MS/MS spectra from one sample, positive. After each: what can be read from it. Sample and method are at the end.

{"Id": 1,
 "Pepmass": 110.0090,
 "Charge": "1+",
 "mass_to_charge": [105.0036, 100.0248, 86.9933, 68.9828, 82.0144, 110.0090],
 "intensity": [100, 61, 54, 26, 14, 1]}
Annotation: Reads as magnesium adduct ion (MgC3H4NO2+). Confidence 0.96. RT = 0.7 min Collision energy 50.

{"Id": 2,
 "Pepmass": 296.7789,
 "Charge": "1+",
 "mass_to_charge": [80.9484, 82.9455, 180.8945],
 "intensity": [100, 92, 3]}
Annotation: Reads as inorganic or metal-containing ion. Confidence 0.80. RT = 0.7 min Collision energy 50.

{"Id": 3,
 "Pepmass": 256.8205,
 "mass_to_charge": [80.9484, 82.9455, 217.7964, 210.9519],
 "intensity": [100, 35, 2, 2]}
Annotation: Reads as inorganic or metal-containing ion. Confidence 0.80. RT = 0.7 min Collision energy 50.

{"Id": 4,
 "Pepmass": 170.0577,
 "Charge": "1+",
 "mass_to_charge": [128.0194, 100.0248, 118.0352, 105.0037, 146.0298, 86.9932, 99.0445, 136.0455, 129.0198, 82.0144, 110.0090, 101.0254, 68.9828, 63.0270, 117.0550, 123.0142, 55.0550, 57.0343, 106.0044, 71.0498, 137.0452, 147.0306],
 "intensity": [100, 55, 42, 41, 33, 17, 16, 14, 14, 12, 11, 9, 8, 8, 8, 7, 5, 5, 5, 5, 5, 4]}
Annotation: The ion is C6H13KNO2+. Another ion of the same compound would help confirm this. Some main peaks are unassigned, so the spectrum may be mixed. The spectrum may be mixed. RT = 0.7 min Collision energy 50.

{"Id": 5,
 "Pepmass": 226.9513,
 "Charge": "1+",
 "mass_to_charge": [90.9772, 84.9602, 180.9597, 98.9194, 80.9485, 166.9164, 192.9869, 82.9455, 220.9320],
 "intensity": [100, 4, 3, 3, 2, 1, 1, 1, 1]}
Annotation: Reads as inorganic or metal-containing ion. Confidence 0.80. RT = 0.7 min Collision energy 50.

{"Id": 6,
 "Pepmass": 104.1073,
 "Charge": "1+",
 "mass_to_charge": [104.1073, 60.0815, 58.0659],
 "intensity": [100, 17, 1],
 "assignment": ["precursor", "C3H10N+ loss of C2H4O", "C3H8N+ loss of C2H6O"]}
Annotation: Best ion formula, uncertain: C5H14NO+. Confidence 0.70. RT = 0.7 min Collision energy 50.

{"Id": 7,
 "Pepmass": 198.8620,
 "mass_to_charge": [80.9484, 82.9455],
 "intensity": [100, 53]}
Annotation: Reads as inorganic or metal-containing ion. Confidence 0.80. RT = 0.7 min Collision energy 50.

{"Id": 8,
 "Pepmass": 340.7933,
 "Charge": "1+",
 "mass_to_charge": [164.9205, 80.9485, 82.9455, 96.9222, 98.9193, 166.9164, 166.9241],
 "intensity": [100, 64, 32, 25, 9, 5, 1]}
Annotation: Reads as inorganic or metal-containing ion. Confidence 0.80. RT = 0.7 min Collision energy 50.

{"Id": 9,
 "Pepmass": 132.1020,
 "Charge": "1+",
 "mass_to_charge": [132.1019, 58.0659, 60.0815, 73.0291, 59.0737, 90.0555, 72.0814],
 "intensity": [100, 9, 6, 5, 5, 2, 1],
 "assignment": ["precursor", "C3H8N+ dimethyliminium", "C3H10N+ protonated trimethylamine", "C3H5O2+ loss of C3H9N", "", "C3H8NO2+ loss of C3H6", "C4H10N+ loss of C2H4O2"]}
Annotation: [M+H]+ of C6H13NO2; probably Beta-alanine betaine, C[N+](C)(C)CCC(=O)[O-] or a near isomer. Likely class: Organonitrogen compounds. Confidence 0.76. RT = 0.7 min Collision energy 50.
Possible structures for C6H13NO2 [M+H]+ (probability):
- Beta-alanine betaine, C[N+](C)(C)CCC(=O)[O-] (0.76)
- not listed (0.24)

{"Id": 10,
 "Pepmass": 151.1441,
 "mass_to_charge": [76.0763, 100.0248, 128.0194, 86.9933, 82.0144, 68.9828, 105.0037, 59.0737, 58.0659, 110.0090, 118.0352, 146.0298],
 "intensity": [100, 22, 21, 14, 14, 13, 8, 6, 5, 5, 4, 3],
 "assignment": ["C3H10NO+ loss of C3H9NO", "", "", "", "", "", "", "", "C3H8N+ loss of C3H11NO2", "", "", ""]}
Annotation: Best ion formula, uncertain: C6H19N2O2+. This spectrum alone may not be enough to confirm it. Confidence 0.84. The spectrum may be mixed. RT = 0.7 min Collision energy 50.

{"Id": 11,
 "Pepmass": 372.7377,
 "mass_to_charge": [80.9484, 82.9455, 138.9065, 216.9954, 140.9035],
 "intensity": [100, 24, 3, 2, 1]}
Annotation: Reads as inorganic or metal-containing ion. This scan alone may not settle the call. Confidence 0.78. RT = 0.7 min Collision energy 50.

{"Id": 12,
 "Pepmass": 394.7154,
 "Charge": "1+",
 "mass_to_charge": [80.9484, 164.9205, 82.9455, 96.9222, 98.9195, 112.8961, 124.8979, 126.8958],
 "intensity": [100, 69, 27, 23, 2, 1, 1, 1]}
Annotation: Reads as inorganic or metal-containing ion. Confidence 0.65. The spectrum may be mixed. RT = 0.7 min Collision energy 50.

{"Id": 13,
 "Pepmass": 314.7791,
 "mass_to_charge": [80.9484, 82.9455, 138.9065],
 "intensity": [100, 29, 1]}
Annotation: Reads as inorganic or metal-containing ion. Confidence 0.80. RT = 0.7 min Collision energy 50.

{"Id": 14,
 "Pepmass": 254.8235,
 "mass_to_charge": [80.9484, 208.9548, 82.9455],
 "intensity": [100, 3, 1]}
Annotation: Reads as inorganic or metal-containing ion. Confidence 0.80. RT = 0.7 min Collision energy 50.

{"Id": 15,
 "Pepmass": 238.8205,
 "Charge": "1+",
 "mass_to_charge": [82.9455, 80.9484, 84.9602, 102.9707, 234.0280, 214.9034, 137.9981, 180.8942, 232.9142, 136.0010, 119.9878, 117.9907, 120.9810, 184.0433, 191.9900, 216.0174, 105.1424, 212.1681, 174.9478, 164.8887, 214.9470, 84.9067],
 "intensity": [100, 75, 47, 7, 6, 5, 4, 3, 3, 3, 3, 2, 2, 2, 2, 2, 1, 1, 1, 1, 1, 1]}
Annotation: Reads as inorganic or metal-containing ion. Confidence 0.80. RT = 0.7 min Collision energy 50.

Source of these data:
Instrument: Thermo Q Exactive HF hybrid Orbitrap
Study design: Particulate metabolites were measured in surface seawater near the Hawaiian coast during a volcanic eruption. Stations differ in impact from lava-driven upwelling, with one station inside a phytoplankton bloom and another oligotrophic. The study asks how community metabolism differs between them.
Run type: pooled QC
This injection: material: Phytoplankton
Study: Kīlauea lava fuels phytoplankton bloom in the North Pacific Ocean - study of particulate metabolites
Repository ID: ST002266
